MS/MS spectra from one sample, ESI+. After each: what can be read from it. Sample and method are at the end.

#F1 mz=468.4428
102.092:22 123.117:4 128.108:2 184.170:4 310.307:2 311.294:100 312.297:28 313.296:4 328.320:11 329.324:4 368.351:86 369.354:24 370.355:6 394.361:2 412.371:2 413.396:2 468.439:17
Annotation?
Tentatively CCCCCCCCCCCCCCCCCC(=O)OCCN1C(C)(C)CC(O)CC1(C)C or a related isomer (C29H57NO3, [M+H]+). Class: Fatty Acyls. Confidence 0.62. Retention 6.4 min.
Candidates for C29H57NO3 [M+H]+, with the chance of each: 62% CCCCCCCCCCCCCCCCCC(=O)OCCN1C(C)(C)CC(O)CC1(C)C | 38% other
Peaks: 468.439 C29H58NO3+ (precursor) | 368.351 C23H46NO2+ | 328.320 C20H42NO2+ | 311.294 C20H39O2+ | 123.117 C9H15+ | 102.092 C5H12NO+

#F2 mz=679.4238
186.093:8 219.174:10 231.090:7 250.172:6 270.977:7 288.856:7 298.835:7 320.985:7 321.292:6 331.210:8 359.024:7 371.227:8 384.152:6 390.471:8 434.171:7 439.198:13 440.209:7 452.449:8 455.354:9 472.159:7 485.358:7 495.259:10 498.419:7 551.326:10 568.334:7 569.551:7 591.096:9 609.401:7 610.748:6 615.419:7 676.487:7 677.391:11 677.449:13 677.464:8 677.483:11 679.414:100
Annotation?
Best ion formula, uncertain: C39H60NaO8+. Another ion of the same compound would help confirm this. Retention 7.0 min.

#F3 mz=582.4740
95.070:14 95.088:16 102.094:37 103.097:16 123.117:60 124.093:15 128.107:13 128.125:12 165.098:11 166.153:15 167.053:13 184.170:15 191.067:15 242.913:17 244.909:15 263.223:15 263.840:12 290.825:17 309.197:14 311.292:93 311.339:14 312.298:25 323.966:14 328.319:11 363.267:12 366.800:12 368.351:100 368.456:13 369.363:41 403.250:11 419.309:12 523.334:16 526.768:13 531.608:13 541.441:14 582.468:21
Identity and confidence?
Best ion formula, uncertain: C34H64NO6+. Confidence 0.58. Retention 6.8 min.
Peaks: 582.468 C34H64NO6+ (precursor) | 541.441 C32H61O6+ | 368.351 C23H46NO2+ | 328.319 C20H42NO2+ | 311.292 C20H39O2+ | 263.223 C14H31O4+ | 184.170 C11H22NO+ | 128.107 C7H14NO+ | 123.117 C9H15+

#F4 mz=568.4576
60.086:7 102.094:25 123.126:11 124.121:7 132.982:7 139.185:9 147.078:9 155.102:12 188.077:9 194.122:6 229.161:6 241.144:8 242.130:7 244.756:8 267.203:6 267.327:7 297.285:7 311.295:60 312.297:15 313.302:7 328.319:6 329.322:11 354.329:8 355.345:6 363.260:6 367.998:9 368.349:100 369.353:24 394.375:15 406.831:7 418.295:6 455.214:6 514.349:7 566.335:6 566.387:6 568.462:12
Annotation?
Ion C33H62NO6+, likely [M+H]+ of C33H61NO6; structure open. This scan alone may not settle the call. Confidence 0.82. Retention 6.5 min.
Candidates for C33H61NO6 [M+H]+, with the chance of each: 18% CCCCCCCCCCCCCCCCCC(=O)OCCN1C(C)(C)CC(OC(=O)CCC(=O)O)CC1(C)C (in silico) | 82% other
Peaks: 568.462 C33H62NO6+ (precursor) | 368.349 C23H46NO2+ | 329.322 C24H41+ | 328.319 C20H42NO2+ | 311.295 C20H39O2+ | 241.144 C13H21O4+ | 229.161 C16H21O+ | 147.078 C10H11O+

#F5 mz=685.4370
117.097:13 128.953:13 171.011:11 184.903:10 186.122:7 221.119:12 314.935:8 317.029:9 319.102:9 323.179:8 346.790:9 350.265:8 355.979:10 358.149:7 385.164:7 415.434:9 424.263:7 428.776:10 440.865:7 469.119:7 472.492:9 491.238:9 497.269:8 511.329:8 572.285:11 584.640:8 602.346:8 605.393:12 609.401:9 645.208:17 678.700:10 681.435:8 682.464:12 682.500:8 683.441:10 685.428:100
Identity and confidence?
Best ion formula, uncertain: C42H63NaO4P+. Another ion of the same compound would help confirm this. Retention 7.0 min.

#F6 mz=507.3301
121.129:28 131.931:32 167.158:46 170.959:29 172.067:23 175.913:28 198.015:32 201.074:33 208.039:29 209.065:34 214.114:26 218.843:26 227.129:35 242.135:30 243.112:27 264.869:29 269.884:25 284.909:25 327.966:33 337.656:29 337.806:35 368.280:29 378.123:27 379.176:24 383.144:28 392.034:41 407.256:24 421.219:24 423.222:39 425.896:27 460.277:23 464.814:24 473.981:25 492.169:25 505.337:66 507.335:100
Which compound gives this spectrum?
Best ion formula, uncertain: C29H47O7+. This scan alone may not settle the call. Much of the strong signal is not assigned to this ion. Retention 6.3 min.

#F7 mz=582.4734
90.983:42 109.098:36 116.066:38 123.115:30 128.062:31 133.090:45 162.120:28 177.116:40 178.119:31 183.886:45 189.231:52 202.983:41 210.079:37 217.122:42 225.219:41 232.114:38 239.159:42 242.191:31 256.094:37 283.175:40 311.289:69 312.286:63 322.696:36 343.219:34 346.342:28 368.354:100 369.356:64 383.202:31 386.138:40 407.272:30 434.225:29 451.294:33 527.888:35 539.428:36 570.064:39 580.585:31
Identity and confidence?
Best ion formula, uncertain: C34H64NO6+. This scan alone may not settle the call. Much of the strong signal is not assigned to this ion. Retention 6.9 min.

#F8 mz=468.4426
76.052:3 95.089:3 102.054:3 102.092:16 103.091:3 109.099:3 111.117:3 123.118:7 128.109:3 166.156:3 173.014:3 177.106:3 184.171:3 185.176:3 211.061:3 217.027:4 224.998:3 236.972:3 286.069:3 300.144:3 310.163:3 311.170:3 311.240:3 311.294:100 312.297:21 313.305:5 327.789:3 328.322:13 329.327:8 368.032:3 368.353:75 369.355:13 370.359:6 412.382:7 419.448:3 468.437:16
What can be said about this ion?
Tentatively CCCCCCCCCCCCCCCCCC(=O)OCCN1C(C)(C)CC(O)CC1(C)C or a related isomer (C29H57NO3, [M+H]+). Class: Fatty Acyls. Confidence 0.60. Retention 6.4 min.
Candidates for C29H57NO3 [M+H]+, with the chance of each: 60% CCCCCCCCCCCCCCCCCC(=O)OCCN1C(C)(C)CC(O)CC1(C)C | 40% other
Peaks: 468.437 C29H58NO3+ (precursor) | 412.382 C25H50NO3+ | 368.353 C23H46NO2+ | 328.322 C20H42NO2+ | 311.294 C20H39O2+ | 123.118 C9H15+ | 102.092 C5H12NO+

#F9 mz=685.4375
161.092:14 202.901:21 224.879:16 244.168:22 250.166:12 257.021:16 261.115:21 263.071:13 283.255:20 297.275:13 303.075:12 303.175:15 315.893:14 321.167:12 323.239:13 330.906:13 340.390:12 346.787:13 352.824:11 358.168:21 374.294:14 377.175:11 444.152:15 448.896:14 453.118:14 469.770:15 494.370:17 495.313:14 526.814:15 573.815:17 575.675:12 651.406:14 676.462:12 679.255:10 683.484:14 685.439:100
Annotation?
The ion is C42H63NaO4P+. Another ion of the same compound would help confirm this. Retention 6.8 min.

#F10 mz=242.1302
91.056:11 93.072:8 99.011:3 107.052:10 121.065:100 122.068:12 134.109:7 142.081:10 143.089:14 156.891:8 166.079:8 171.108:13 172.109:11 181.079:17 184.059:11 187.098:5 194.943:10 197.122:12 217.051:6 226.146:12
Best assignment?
Best ion formula, uncertain: C14H16N3O+. May be an in-source fragment. Much of the strong signal is not assigned to this ion. Retention 6.5 min.

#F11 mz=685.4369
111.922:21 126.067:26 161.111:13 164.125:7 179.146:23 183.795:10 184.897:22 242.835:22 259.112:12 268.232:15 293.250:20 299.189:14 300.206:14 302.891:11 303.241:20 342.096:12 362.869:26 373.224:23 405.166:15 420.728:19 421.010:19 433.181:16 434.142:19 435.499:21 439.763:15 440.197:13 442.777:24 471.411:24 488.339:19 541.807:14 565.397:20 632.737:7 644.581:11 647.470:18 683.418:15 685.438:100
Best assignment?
Best ion formula, uncertain: C42H63NaO4P+. Another ion of the same compound would help confirm this. Retention 6.9 min.

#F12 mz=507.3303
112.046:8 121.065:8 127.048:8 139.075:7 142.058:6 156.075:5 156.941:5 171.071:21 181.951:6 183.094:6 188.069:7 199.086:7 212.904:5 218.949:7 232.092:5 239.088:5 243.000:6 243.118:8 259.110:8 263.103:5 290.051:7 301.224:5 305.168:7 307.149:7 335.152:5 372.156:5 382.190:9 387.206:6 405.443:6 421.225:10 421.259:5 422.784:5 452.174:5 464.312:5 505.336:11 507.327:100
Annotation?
Best ion formula, uncertain: C29H47O7+. This scan alone may not settle the call. Retention 6.2 min.

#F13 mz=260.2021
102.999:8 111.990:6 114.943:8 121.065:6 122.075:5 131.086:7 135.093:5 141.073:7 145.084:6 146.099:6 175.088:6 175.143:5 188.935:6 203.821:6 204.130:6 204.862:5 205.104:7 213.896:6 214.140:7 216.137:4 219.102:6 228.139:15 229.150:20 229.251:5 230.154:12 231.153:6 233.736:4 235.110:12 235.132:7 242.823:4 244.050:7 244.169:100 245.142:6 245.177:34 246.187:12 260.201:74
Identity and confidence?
Best ion formula, uncertain: C17H26NO+. Confidence 0.60. Retention 6.8 min.
Peaks: 260.201 C17H26NO+ (precursor) | 246.187 C16H24NO+ | 244.169 C16H22NO+ | 230.154 C15H20NO+ | 216.137 C14H18NO+ | 131.086 C10H11+ | 121.065 C8H9O+

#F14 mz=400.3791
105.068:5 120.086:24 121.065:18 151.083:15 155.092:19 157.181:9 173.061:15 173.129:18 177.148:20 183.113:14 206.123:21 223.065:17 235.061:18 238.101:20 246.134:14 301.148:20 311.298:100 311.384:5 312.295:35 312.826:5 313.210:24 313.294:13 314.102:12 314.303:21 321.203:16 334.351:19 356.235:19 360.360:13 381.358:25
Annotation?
Best ion formula, uncertain: C24H50NO3+. Much of the strong signal is not assigned to this ion. Retention 6.3 min.

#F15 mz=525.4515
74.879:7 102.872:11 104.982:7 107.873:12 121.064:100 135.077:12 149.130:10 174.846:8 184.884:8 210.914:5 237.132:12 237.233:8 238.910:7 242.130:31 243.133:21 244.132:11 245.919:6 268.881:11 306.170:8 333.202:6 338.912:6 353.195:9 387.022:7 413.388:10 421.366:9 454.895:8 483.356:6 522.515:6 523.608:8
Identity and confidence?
Best ion formula, uncertain: C33H57N4O+. Confidence 0.52. Retention 6.7 min.
Peaks: 413.388 C28H49N2+ | 242.130 C14H16N3O+ | 237.233 C15H29N2+ | 121.064 C8H9O+

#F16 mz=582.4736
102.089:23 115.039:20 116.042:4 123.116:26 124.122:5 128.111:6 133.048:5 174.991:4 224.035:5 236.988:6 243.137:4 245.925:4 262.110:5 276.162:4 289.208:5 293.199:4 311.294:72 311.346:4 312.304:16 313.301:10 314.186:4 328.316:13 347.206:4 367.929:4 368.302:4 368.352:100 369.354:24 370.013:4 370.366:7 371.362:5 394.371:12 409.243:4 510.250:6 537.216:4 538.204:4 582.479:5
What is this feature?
Best ion formula, uncertain: C34H64NO6+. This scan alone may not settle the call. Confidence 0.89. Retention 6.8 min.
Peaks: 394.371 C25H48NO2+ | 370.366 C23H48NO2+ | 368.352 C23H46NO2+ | 311.294 C20H39O2+ | 243.137 C16H19O2+ | 133.048 C5H9O4+ | 123.116 C9H15+ | 115.039 C5H7O3+ | 102.089 C5H12NO+

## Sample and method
Acquired on: maXis
Sample metadata: run type: standard; extract: methanol; dose: 10 µM
Title: NIH Pharmacologically Active Library
